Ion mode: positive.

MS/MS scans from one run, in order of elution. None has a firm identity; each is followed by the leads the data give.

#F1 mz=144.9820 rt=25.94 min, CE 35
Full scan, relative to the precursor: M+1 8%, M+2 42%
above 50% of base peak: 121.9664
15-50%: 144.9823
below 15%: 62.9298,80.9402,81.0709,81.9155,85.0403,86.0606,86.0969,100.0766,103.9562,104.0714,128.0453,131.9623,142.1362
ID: Likely inorganic or metal-containing ion.

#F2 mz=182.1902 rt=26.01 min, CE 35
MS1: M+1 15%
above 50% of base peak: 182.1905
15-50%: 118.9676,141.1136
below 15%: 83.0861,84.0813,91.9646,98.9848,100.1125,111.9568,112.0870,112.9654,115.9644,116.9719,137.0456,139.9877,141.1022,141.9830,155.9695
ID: Best ion formula, uncertain: C12H24N+.

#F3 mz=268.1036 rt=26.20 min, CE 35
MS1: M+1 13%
above 50% of base peak: 136.0618 [C5H6N5+ (loss of C5H8O4)]
below 15%: 57.0345,67.0594,186.2212,217.8842
ID: Ion C10H14N5O4+, likely [M+H]+ of C10H13N5O4; structure open. Class: Purine nucleosides.
Structure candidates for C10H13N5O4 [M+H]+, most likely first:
- Adenosine, Nc1ncnc2c1ncn2C1OC(CO)C(O)C1O: 0.32
- 2-(6-aminopurin-9-yl)-5-methoxyoxolane-3,4-diol, COC1OC(n2cnc3c(N)ncnc32)C(O)C1O: 0.03
- something else: 0.65

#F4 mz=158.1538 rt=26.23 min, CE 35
above 50% of base peak: 158.1541 [C9H20NO+ (precursor)]
15-50%: 72.0815 [C4H10N+ (loss of C5H10O)],95.0860 [C7H11+ (loss of C2H9NO)],99.0812 [C6H11O+ (loss of C3H9N)],117.1025
below 15%: 51.8943,58.0660 [C3H8N+ (loss of C6H12O)],71.0863 [C5H11+ (loss of C4H9NO)],88.1129 [C5H14N+ (loss of C4H6O)],100.0760 [C5H10NO+ (loss of C4H10)],102.0916 [C5H12NO+ (loss of C4H8)],112.0762,117.0665,118.0866,123.1175 [C9H15+ (loss of H2O + NH3)],128.0711,141.1472
ID: Ion C9H20NO+, likely [M+H]+ of C9H19NO; structure open. The spectrum may be mixed.

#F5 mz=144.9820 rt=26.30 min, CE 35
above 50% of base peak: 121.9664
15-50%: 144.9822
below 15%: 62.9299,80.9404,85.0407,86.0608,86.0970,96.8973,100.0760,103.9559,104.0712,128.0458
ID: Likely inorganic or metal-containing ion.

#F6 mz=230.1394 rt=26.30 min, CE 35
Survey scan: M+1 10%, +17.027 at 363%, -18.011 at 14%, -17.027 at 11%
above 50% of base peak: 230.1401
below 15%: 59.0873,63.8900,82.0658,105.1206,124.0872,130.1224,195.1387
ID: Best ion formula, uncertain: C12H16N5+. Another ion of the same compound would help confirm this.

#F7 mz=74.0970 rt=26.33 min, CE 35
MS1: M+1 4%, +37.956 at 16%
above 50% of base peak: 74.0971 [C4H12N+ (precursor)]
below 15%: 56.0503,57.0707 [C4H9+ (loss of NH3)],59.0736
ID: Best ion formula, uncertain: C4H12N+.
Structure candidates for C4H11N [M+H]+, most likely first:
- Isobutylamine, CC(C)CN: 0.39
- something else: 0.61

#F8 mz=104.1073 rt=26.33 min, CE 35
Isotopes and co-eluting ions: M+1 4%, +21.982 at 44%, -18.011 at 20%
above 50% of base peak: 104.1074 [C5H14NO+ (precursor)]
below 15%: 58.0659 [C3H8N+ (loss of C2H6O)],60.0815 [C3H10N+ (loss of C2H4O)],86.0607,87.0449,87.0561
ID: [M]+ of C5H14NO; a weak lead is Choline, C[N+](C)(C)CCO or something close to it.
Structure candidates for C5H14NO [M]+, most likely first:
- Choline, C[N+](C)(C)CCO: 0.45
- something else: 0.55

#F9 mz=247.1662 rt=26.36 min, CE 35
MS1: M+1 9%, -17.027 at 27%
above 50% of base peak: 124.0871 [C6H10N3+ (loss of C6H9N3)]
below 15%: 148.0867,165.1135,189.1135
ID: Best ion formula, uncertain: C12H19N6+.

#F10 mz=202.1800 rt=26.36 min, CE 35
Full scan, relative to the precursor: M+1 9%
above 50% of base peak: 202.1802 [C11H24NO2+ (precursor)]
15-50%: 102.0917 [C5H12NO+ (loss of C6H12O)]
below 15%: 62.0608 [C2H8NO+ (loss of C9H16O)],85.0654 [C5H9O+ (loss of C6H15NO)],119.9575
ID: [M+H]+ of C11H23NO2; a weak lead is 4-Hydroxy-1-(2-hydroxyethyl)-2,2,6,6-tetramethylpiperidine, CC1(C)CC(O)CC(C)(C)N1CCO or something close to it.
Structure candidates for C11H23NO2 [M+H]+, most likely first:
- 4-Hydroxy-1-(2-hydroxyethyl)-2,2,6,6-tetramethylpiperidine, CC1(C)CC(O)CC(C)(C)N1CCO: 0.39
- 1-(2-hydroxyethyl)-2,2,5,6-tetramethylpiperidin-4-ol, CC1C(O)CC(C)(C)N(CCO)C1C: 0.04
- 1-(2-hydroxyethyl)-2,2,5,5-tetramethylpiperidin-4-ol, CC1(C)CN(CCO)C(C)(C)CC1O: 0.04
- something else: 0.53

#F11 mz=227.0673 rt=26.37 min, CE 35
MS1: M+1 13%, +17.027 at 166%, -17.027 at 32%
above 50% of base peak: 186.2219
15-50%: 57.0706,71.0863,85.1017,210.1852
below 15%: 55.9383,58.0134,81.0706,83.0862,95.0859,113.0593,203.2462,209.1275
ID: Fragments with one fitting formula: 85.1017 C6H13+, 83.0862 C6H11+, 81.0706 C6H9+, 71.0863 C5H11+, 57.0706 C4H9+.

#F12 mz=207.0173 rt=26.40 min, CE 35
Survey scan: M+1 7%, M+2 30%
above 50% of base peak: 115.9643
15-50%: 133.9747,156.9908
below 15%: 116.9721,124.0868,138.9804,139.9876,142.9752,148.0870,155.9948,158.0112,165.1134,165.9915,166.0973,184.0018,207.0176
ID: Likely inorganic or metal-containing ion. This scan alone may not settle the call.

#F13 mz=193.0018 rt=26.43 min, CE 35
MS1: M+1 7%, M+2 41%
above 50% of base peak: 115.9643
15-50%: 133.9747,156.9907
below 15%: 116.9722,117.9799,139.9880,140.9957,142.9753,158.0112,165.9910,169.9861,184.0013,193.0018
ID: Likely inorganic or metal-containing ion.

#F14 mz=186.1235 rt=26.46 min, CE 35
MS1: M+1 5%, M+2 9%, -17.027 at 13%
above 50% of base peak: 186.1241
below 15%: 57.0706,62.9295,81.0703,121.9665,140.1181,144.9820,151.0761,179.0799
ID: Precursor loses CH2O2 to 140.1181. Fragments with one fitting formula: 57.0706 C4H9+.

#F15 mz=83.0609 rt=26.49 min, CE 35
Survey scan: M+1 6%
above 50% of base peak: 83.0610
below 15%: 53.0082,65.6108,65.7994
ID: Composition C4H7N2+; not identified further. May be an in-source fragment.

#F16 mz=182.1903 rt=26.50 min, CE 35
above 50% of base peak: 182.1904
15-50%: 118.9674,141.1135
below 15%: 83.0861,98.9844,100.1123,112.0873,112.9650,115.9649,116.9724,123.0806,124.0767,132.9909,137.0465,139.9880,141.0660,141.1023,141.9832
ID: Best ion formula, uncertain: C12H24N+. The spectrum may be mixed.

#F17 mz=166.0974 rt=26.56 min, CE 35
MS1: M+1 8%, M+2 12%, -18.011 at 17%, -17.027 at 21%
above 50% of base peak: 124.0872 [C6H10N3+ (loss of C2H2O)]
15-50%: 125.0712 [C6H9N2O+ (loss of C2H3N)],166.0979 [C8H12N3O+ (precursor)]
below 15%: 118.0869,120.0813,125.0348,125.0908,148.0759,149.0710 [C8H9N2O+ (loss of NH3)]
ID: Ion C8H12N3O+, likely [M+H]+ of C8H11N3O; structure open.

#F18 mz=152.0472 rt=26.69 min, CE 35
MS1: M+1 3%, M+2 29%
above 50% of base peak: 152.0473 [C6H11KNO+ (precursor)]
below 15%: 58.0659 [C3H8N+ (loss of C3H3KO)],59.0737,111.0556,111.0669,124.0755,124.0871,134.0602,134.0965,135.0555
ID: Tentatively Caprolactam, OC1=NCCCCC1 (C6H11NO, [M+K]+). Another ion of the same compound would help confirm this.

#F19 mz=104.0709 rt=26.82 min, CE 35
above 50% of base peak: 58.0659 [C3H8N+ (loss of CH2O2)],60.0815 [C3H10N+ (loss of CO2)]
15-50%: 86.0606 [C4H8NO+ (loss of H2O)],104.0712 [C4H10NO2+ (precursor)]
below 15%: 55.0467,56.0503 [C3H6N+ (loss of CH4O2)]
ID: Ion C4H10NO2+, likely [M+H]+ of C4H9NO2; structure open. The spectrum may be mixed.
Structure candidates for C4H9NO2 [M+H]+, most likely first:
- 3-amino-1-hydroxybutan-2-one, CC(N)C(=O)CO: 0.06
- 2-(hydroxymethylamino)propanal, CC(C=O)NCO: 0.04
- Dimethylglycine, CN(C)CC(=O)O: 0.03
- N-Ethylglycine, CCNCC(=O)O: 0.03
- something else: 0.84

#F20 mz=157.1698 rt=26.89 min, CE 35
above 50% of base peak: 157.1700 [C9H21N2+ (precursor)]
15-50%: 58.0659 [C3H8N+ (loss of C6H13N)],140.1433 [C9H18N+ (loss of NH3)]
below 15%: 56.9028,59.0614 [C2H7N2+ (loss of C7H14)],70.0660 [C4H8N+ (loss of C5H13N)],95.0864,99.0813,105.0642,115.9650,116.0712,117.1031
ID: Ion C9H21N2+, likely [M+H]+ of C9H20N2; structure open. The spectrum may be mixed.

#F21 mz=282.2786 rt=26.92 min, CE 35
above 50% of base peak: 69.0706 [C5H9+],81.0706 [C6H9+],83.0863 [C6H11+ (loss of C12H25NO)],97.1017 [C7H13+ (loss of C11H23NO)],135.1171 [C10H15+ (loss of C8H21NO)]
15-50%: 66.0033,71.0864 [C5H11+],95.0862 [C7H11+ (loss of C11H25NO)],100.0759 [C5H10NO+ (loss of C13H26)],109.1019 [C8H13+ (loss of C10H23NO)],111.0809 [C7H11O+ (loss of C11H25N)],111.1172 [C8H15+ (loss of C10H21NO)],114.0917 [C6H12NO+ (loss of C12H24)],125.0970 [C8H13O+ (loss of C10H23N)],128.1073 [C7H14NO+ (loss of C11H22)],169.8349,171.1137,282.2793 [C18H36NO+ (precursor)]
ID: Ion C18H36NO+, likely [M+H]+ of C18H35NO; structure open.

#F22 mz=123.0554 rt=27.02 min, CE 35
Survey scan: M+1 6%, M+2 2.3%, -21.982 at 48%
above 50% of base peak: 123.0555 [C6H7N2O+ (precursor)]
below 15%: 80.0501 [C5H6N+ (loss of HNCO)],82.0531,96.0449 [C5H6NO+ (loss of HCN)],105.0745
ID: [M+H]+ of C6H6N2O; a weak lead is Nicotinamide, NC(=O)c1cccnc1 or something close to it.
Structure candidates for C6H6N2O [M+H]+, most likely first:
- Nicotinamide, NC(=O)c1cccnc1: 0.45
- Isonicotinamide, NC(=O)c1ccncc1: 0.03
- something else: 0.52

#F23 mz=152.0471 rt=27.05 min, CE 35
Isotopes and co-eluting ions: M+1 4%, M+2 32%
above 50% of base peak: 152.0473 [C6H11KNO+ (precursor)]
below 15%: 58.0659 [C3H8N+ (loss of C3H3KO)],59.0737,111.0557,111.0811,124.0873,134.0601,134.0962,135.0555
ID: Tentatively Caprolactam, OC1=NCCCCC1 (C6H11NO, [M+K]+). Another ion of the same compound would help confirm this.

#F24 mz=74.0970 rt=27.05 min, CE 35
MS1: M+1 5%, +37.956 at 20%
above 50% of base peak: 74.0971 [C4H12N+ (precursor)]
below 15%: 56.0502,57.0707 [C4H9+ (loss of NH3)],58.0660 [C3H8N+ (loss of CH4)]
ID: Composition C4H12N+; not identified further.
Structure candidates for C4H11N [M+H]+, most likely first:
- N-Butylamine, CCCCN: 0.16
- Isobutylamine, CC(C)CN: 0.16
- Sec-Butylamine, CCC(C)N: 0.10
- Diethylamine, CCNCC: 0.07
- Tert-Butylamine, CC(C)(C)N: 0.05
- something else: 0.46

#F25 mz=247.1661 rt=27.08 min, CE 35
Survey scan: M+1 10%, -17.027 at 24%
above 50% of base peak: 124.0871 [C6H10N3+ (loss of C6H9N3)]
below 15%: 148.0867 [C8H10N3+ (loss of C4H9N3)],165.1132
ID: Best ion formula, uncertain: C12H19N6+.
